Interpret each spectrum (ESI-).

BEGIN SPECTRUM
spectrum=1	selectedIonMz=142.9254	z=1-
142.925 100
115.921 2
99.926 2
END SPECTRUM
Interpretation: Best ion formula, uncertain: C3BrN2-. Elutes at 11.4 min. Energy setting: 40.

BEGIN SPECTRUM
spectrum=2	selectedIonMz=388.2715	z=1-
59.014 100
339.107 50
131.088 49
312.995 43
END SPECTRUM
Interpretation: Best ion formula, uncertain: C20H38NO6-. Elutes at 11.4 min. Energy setting: 40.
Fragment ions: 59.014 = C2H3O2-; 131.088 = C10H11-

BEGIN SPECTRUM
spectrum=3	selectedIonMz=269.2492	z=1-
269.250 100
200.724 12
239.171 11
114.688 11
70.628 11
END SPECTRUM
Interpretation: The ion is C17H33O2-. This scan alone may not settle the call. Elutes at 11.4 min. Energy setting: 40.

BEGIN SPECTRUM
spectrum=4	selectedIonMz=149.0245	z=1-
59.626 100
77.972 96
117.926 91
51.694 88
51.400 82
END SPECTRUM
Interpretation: Best ion formula, uncertain: C8H5O3-. This scan alone may not settle the call. Some main peaks are unassigned, so the spectrum may be mixed. Elutes at 11.4 min. Energy setting: 40.

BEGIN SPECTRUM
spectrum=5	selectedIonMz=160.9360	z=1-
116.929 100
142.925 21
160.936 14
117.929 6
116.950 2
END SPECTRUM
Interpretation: Reads as inorganic or metal-containing ion. Elutes at 11.4 min. Energy setting: 40.

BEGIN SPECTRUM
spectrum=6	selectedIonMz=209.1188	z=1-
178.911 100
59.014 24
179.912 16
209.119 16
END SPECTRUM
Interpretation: Best ion formula, uncertain: C12H17O3-. This scan alone may not settle the call. Some main peaks are unassigned, so the spectrum may be mixed. The spectrum may be mixed. Elutes at 11.4 min. Energy setting: 40.

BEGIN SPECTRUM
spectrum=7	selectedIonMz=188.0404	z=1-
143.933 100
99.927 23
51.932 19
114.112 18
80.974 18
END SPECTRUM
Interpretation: Reads as inorganic or metal-containing ion. Elutes at 11.4 min. Energy setting: 40.

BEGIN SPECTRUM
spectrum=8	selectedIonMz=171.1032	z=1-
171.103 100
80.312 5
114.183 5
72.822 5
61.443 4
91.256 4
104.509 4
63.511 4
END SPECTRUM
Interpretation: The ion is C9H15O3-. This scan alone may not settle the call. Elutes at 11.4 min. Energy setting: 40.

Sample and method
Species: Mus musculus
MS platform: Thermo Q Exactive HF hybrid Orbitrap
Preparation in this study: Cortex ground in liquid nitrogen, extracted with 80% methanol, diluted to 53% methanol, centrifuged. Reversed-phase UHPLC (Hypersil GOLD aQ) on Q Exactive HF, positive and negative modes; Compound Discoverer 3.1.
Genotype: wild type
Material: anterior cingulate cortex
Strain: FVB129 (wild-type control for FMR1)
This injection: treatment: WT; chromatography: Reversed phase; Thermo Hypersil GOLD aQ (100 x 2.1mm,1.9um)
Project: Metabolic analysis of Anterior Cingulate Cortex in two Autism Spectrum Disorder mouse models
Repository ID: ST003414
